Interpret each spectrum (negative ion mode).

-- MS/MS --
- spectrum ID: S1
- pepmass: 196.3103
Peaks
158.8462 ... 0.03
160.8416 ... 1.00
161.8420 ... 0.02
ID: Reads as inorganic or metal-containing ion. It comes off at 9.7 min. CE 35.

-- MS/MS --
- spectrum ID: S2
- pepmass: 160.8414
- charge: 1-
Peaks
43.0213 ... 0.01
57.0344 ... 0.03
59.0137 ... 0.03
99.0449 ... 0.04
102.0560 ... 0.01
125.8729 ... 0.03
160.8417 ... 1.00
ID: Reads as inorganic or metal-containing ion. A better scan would help confirm this. It comes off at 9.7 min. CE 35.

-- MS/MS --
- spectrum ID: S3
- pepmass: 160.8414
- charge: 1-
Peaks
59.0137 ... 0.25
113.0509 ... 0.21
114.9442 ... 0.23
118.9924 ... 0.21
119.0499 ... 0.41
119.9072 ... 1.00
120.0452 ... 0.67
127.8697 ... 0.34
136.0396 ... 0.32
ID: Reads as inorganic or metal-containing ion. A better scan would help confirm this. It comes off at 9.7 min. CE 35.

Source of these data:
MS platform: Thermo Orbitrap Exploris 480
Preparation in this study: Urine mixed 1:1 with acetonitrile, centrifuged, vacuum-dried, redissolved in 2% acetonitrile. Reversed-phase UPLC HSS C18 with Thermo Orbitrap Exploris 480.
Sample: run type: pooled QC; material: Urine; chromatography: Reversed phase; ACQUITY UPLC HSS C18 (100 x 2.1mm,1.8um)
Data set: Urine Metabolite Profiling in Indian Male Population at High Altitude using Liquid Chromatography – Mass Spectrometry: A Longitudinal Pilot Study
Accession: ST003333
